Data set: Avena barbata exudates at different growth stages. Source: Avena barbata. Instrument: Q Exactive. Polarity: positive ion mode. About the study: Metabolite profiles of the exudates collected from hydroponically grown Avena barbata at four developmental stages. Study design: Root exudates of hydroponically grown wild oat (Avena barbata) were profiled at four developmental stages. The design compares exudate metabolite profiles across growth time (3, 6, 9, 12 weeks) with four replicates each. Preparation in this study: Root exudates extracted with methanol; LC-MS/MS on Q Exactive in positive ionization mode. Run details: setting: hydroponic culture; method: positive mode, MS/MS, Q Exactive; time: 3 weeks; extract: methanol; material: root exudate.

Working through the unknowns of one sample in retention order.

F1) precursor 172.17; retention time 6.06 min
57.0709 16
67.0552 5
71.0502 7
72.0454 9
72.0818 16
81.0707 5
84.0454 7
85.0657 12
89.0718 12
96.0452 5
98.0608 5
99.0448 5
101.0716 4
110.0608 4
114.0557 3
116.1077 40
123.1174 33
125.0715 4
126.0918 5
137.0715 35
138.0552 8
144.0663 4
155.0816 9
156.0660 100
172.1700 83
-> Low-mass fragments fit 116.1077 C6H14NO+, 85.0657 C5H9O+, 72.0818 C4H10N+, 72.0454 C3H6NO+, 71.0502 C4H7O+.

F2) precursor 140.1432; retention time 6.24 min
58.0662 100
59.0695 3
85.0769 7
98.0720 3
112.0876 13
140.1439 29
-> Not annotated.

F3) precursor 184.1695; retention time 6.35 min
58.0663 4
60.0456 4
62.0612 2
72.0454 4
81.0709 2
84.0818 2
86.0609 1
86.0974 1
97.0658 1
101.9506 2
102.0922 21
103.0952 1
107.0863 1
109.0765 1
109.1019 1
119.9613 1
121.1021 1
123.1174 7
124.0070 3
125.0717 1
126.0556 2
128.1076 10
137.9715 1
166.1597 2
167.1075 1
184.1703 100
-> Low-mass fragments fit 166.1597 C11H20N+, 128.1076 C7H14NO+, 123.1174 C9H15+, 102.0922 C5H12NO+, 84.0818 C5H10N+, 81.0709 C6H9+, 72.0454 C3H6NO+.

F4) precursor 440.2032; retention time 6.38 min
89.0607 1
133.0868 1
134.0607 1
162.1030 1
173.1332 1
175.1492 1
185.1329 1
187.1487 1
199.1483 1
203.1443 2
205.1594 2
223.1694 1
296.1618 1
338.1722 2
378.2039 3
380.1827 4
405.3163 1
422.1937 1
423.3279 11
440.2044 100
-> Low-mass fragments fit 173.1332 C13H17+, 162.1030 C9H12N3+, 133.0868 C6H13O3+, 89.0607 C4H9O2+.

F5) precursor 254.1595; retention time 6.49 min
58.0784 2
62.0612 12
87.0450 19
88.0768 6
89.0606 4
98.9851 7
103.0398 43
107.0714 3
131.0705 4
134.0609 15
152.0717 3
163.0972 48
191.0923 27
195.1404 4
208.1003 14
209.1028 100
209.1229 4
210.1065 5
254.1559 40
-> Unknown.

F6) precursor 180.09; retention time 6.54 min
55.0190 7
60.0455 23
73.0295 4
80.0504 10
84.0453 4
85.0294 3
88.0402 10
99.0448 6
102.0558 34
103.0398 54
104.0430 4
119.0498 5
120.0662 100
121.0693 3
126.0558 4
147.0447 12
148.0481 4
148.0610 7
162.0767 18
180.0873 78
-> Not annotated.

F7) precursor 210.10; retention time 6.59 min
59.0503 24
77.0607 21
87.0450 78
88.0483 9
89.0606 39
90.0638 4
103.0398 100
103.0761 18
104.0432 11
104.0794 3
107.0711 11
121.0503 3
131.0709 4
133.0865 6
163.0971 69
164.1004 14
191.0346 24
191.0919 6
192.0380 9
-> Low-mass fragments fit 133.0865 C6H13O3+, 103.0761 C5H11O2+, 103.0398 C4H7O3+, 89.0606 C4H9O2+, 87.0450 C4H7O2+, 77.0607 C3H9O2+.

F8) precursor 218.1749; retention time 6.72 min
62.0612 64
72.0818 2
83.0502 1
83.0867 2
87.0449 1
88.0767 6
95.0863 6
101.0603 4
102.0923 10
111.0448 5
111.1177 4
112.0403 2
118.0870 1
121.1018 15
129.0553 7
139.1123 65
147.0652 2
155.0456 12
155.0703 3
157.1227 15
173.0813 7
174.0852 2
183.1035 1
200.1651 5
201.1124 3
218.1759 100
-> Low-mass fragments fit 111.1177 C8H15+, 102.0923 C5H12NO+, 101.0603 C5H9O2+, 88.0767 C4H10NO+.

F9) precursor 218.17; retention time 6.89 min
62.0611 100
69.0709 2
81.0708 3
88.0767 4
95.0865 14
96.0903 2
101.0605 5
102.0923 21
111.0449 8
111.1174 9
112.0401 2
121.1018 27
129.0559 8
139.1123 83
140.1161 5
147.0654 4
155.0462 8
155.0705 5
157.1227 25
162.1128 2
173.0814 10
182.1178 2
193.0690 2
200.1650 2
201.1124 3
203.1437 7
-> Low-mass fragments fit 111.1174 C8H15+.

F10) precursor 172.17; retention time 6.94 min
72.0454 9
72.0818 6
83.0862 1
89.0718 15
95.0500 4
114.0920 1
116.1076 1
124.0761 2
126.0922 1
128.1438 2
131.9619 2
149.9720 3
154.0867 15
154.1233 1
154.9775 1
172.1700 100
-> Low-mass fragments fit 128.1438 C8H18N+, 83.0862 C6H11+, 72.0818 C4H10N+, 72.0454 C3H6NO+.

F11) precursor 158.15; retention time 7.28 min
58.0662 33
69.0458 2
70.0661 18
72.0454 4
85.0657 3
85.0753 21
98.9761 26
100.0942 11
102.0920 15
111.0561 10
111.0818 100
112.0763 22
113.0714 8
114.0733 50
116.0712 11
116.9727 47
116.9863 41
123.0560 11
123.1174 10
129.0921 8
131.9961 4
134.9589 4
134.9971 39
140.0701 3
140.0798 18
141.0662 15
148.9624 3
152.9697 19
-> No confident match or formula.

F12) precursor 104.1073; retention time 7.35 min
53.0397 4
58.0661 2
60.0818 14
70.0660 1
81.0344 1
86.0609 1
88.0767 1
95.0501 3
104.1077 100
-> Low-mass fragments fit 88.0767 C4H10NO+.

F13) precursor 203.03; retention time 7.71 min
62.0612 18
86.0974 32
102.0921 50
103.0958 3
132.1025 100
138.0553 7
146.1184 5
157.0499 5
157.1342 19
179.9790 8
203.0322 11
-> Unassigned.

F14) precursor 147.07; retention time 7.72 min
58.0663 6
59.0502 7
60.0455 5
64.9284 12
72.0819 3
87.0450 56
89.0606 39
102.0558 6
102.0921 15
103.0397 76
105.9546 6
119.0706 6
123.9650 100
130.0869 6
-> No annotation.

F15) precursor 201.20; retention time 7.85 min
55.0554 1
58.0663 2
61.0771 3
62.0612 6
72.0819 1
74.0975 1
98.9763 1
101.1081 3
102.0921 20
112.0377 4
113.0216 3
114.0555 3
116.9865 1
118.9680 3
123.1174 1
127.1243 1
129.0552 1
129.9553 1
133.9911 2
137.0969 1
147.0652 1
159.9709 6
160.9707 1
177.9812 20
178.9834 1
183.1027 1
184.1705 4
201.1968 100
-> Not annotated.
